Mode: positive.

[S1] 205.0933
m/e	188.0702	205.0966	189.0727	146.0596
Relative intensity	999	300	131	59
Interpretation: Ion C11H13N2O2+, likely [M+H]+ of C11H12N2O2; structure open. Estimated probability 0.82. Observed at 100 s.
Candidates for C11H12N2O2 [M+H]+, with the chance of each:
  13% 2-(1H-indol-3-ylmethylamino)acetic acid, O=C(O)CNCc1c[nH]c2ccccc12
  5% Tryptophan, NC(Cc1c[nH]c2ccccc12)C(=O)O
  82% other

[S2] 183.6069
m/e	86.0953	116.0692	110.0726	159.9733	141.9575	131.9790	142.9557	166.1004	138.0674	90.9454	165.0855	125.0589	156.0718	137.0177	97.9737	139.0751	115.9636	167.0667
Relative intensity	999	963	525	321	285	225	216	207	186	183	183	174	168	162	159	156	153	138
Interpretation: No annotation. Observed at 72 s.

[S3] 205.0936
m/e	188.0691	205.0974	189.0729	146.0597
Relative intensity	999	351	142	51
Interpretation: Losses from the precursor: NH3 to 188.0691. Ion C11H13N2O2+, likely [M+H]+ of C11H12N2O2; structure open. Estimated probability 0.82. Observed at 60 s.
Candidates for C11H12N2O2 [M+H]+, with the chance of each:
  13% 2-(1H-indol-3-ylmethylamino)acetic acid, O=C(O)CNCc1c[nH]c2ccccc12
  5% Tryptophan, NC(Cc1c[nH]c2ccccc12)C(=O)O
  82% other

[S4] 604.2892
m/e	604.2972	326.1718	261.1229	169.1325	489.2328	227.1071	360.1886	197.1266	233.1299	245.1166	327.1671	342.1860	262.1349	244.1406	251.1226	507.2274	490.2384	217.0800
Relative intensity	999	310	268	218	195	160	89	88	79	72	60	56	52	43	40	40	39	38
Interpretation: Ion C29H42N5O9+, likely [M+H]+ of C29H41N5O9; structure open. A better scan would help confirm this. Estimated probability 0.71. Observed at 148 s.
Candidates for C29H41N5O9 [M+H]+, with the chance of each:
  45% beta-casochemotide-1, CC(C)C(NC(=O)C1CCCN1C(=O)C(N)Cc1ccc(O)cc1)C(=O)NC(CCC(=O)O)C(=O)N1CCCC1C(=O)O
  55% other

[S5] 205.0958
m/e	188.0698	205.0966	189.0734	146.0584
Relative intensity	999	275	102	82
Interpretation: Losses from the precursor: NH3 to 188.0698. [M+H]+ of C11H12N2O2; best candidate, uncertain: Tryptophan, NC(Cc1c[nH]c2ccccc12)C(=O)O. Estimated probability 0.67. Observed at 94 s.
Candidates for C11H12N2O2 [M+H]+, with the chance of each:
  67% Tryptophan, NC(Cc1c[nH]c2ccccc12)C(=O)O
  33% other

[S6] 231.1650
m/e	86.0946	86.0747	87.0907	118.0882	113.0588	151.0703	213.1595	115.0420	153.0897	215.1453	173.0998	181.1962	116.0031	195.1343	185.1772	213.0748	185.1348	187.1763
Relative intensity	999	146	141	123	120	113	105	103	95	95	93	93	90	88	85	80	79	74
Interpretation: Small ions: 87.0907 C4H11N2+. Observed at 81 s.

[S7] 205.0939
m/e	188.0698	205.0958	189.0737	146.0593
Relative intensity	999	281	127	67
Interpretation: Losses from the precursor: NH3 to 188.0698. Ion C11H13N2O2+, likely [M+H]+ of C11H12N2O2; structure open. Estimated probability 0.82. Observed at 101 s.
Candidates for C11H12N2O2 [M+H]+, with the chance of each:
  13% 2-(1H-indol-3-ylmethylamino)acetic acid, O=C(O)CNCc1c[nH]c2ccccc12
  5% Tryptophan, NC(Cc1c[nH]c2ccccc12)C(=O)O
  82% other

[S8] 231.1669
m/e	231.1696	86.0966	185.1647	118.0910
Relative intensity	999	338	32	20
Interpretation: Peaks explained: 185.1647 C10H21N2O+, 86.0966 C5H12N+. Tentatively H-Ile-Val-OH, CCC(C)C(N)C(=O)NC(C(=O)O)C(C)C or a related isomer (C11H22N2O3, [M+H]+). Estimated probability 0.50. Observed at 88 s.
Candidates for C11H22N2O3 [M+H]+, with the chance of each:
  50% H-Ile-Val-OH, CCC(C)C(N)C(=O)NC(C(=O)O)C(C)C
  6% Leucylvaline, CC(C)CC(N)C(=O)NC(C(=O)O)C(C)C
  44% other

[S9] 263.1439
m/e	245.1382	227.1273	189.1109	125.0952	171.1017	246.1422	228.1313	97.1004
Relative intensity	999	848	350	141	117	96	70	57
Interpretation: Ion C12H23O6+, likely [M+H]+ of C12H22O6; structure open. Estimated probability 0.75. Observed at 190 s.

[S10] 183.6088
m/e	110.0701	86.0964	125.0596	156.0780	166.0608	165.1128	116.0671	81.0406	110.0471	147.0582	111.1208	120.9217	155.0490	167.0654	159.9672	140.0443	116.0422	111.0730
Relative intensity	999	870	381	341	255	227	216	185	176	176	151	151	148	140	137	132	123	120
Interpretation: Unassigned. Observed at 75 s.

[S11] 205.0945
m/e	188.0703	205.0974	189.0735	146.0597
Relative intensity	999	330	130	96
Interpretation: Losses from the precursor: NH3 to 188.0703. Fragment formulas: 188.0703 C11H10NO2+, 146.0597 C9H8NO+. [M+H]+ of C11H12N2O2; best candidate, uncertain: Tryptophan, NC(Cc1c[nH]c2ccccc12)C(=O)O. Estimated probability 0.67. Observed at 104 s.
Candidates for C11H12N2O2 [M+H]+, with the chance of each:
  67% Tryptophan, NC(Cc1c[nH]c2ccccc12)C(=O)O
  33% other

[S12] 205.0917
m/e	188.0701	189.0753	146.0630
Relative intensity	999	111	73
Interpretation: Ranked ion formulas (unconfirmed): C9H12F3N2+ (56% of fragment height). Observed at 80 s.

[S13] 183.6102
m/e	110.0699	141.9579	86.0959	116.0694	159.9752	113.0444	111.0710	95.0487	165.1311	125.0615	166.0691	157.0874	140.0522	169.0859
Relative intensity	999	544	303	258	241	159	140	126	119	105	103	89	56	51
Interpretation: No annotation. Observed at 71 s.

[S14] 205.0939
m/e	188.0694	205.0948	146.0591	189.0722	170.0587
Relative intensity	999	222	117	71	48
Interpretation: Losses from the precursor: NH3 to 188.0694. Main product ions: 188.0694 C11H10NO2+, 170.0587 C11H8NO+, 146.0591 C9H8NO+. Likely Tryptophan, NC(Cc1c[nH]c2ccccc12)C(=O)O or a close isomer (C11H12N2O2, [M+H]+). Estimated probability 0.81. Observed at 59 s.
Candidates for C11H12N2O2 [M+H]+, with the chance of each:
  41% Tryptophan, NC(Cc1c[nH]c2ccccc12)C(=O)O
  59% other

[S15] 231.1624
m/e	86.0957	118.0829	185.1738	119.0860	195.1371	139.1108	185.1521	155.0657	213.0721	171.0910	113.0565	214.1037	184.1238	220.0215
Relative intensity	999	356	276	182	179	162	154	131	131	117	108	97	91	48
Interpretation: Small ions: 86.0957 C5H12N+. Possible markers: 86.0957 (leucine or isoleucine immonium). Observed at 76 s.

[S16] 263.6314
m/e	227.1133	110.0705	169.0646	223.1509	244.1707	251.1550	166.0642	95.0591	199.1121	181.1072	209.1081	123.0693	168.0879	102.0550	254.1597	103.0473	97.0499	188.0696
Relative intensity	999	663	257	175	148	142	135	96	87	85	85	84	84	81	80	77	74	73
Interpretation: Unknown. Observed at 112 s.

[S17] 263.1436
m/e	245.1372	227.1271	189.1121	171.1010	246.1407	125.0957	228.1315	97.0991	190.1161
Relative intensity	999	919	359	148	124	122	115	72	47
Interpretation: Losses from the precursor: H2O to 245.1372. Main product ions: 245.1372 C12H21O5+, 227.1271 C12H19O4+, 189.1121 C9H17O4+, 171.1010 C9H15O3+, 125.0957 C8H13O+. Ion C12H23O6+, likely [M+H]+ of C12H22O6; structure open. Estimated probability 0.76. Observed at 189 s.

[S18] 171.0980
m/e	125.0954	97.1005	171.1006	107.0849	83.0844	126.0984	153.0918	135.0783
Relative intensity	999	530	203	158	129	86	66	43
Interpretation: Ranked ion formulas (unconfirmed): C7H16NaO3+ (72% of fragment height). Observed at 196 s.

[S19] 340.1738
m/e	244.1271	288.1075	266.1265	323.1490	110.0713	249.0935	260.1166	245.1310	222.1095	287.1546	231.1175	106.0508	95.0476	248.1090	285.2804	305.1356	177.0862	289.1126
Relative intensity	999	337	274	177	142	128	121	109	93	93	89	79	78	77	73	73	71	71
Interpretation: Losses from the precursor: NH3 to 323.1490. Peaks explained: 323.1490 C18H19N4O2+, 110.0713 C5H8N3+. Best ion formula, uncertain: C18H22N5O2+. Much of the strong signal is not assigned to this ion. Observed at 125 s.

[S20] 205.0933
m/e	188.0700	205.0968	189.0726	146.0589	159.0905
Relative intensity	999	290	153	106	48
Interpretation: Losses from the precursor: NH3 to 188.0700. Main product ions: 188.0700 C11H10NO2+, 159.0905 C10H11N2+, 146.0589 C9H8NO+. [M+H]+ of C11H12N2O2; best candidate, uncertain: Tryptophan, NC(Cc1c[nH]c2ccccc12)C(=O)O. Likely class: Indoles and derivatives. Estimated probability 0.68. Observed at 102 s.
Candidates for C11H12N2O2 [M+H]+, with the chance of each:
  68% Tryptophan, NC(Cc1c[nH]c2ccccc12)C(=O)O
  32% other

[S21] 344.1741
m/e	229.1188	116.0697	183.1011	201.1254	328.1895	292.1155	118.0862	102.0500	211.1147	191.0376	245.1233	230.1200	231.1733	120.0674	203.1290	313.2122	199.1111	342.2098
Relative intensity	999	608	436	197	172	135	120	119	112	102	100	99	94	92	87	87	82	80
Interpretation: Small ions: 118.0862 C5H12NO2+, 116.0697 C5H10NO2+. Observed at 85 s.

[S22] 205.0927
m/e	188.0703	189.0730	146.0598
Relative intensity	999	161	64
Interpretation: Ion C11H13N2O2+, likely [M+H]+ of C11H12N2O2; structure open. Estimated probability 0.82. Observed at 95 s.
Candidates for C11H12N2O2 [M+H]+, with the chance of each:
  13% 2-(1H-indol-3-ylmethylamino)acetic acid, O=C(O)CNCc1c[nH]c2ccccc12
  5% Tryptophan, NC(Cc1c[nH]c2ccccc12)C(=O)O
  82% other

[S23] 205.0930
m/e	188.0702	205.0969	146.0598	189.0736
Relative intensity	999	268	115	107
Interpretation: Main product ions: 188.0702 C11H10NO2+, 146.0598 C9H8NO+. Likely Tryptophan, NC(Cc1c[nH]c2ccccc12)C(=O)O (C11H12N2O2, [M+H]+). Estimated probability 0.78. Observed at 103 s.
Candidates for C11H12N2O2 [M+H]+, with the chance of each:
  78% Tryptophan, NC(Cc1c[nH]c2ccccc12)C(=O)O
  22% other

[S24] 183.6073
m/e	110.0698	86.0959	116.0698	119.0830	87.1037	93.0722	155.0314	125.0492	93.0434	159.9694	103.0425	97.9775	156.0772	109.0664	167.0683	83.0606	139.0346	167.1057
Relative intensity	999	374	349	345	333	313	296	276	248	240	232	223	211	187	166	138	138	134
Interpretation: Unknown. Observed at 70 s.

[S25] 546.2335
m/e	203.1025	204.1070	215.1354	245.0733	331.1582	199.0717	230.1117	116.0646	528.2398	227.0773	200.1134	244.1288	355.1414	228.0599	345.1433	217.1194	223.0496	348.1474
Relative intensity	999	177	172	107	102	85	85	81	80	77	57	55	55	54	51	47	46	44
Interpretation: Best ion formula, uncertain: C22H36N5O11+. A better scan would help confirm this. Estimated probability 0.66. Observed at 122 s.
Candidates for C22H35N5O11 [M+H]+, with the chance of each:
  14% CC(C)C(NC(=O)C(N)CC(=O)O)C(=O)N1CCCC1C(=O)NC(CO)C(=O)NC(CCC(=O)O)C(=O)O (in silico)
  86% other

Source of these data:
Source: Mus musculus
MS platform: maXis
Study design: Mice with atopic dermatitis model samples grouped G1 to G4 were analysed by LC-MS, alongside cultures of Staphylococcus aureus SA113 extracted with different solvents. Blanks and a standard mix were run for quality control.
Preparation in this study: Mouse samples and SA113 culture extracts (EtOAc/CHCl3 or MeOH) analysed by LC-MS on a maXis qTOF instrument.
Sample metadata: group: G3
Project: Staphylococcus aureus SA113 - Mice atopic dermatitis experiments
Keywords: atopic dermatitis, Staphylococcus aureus
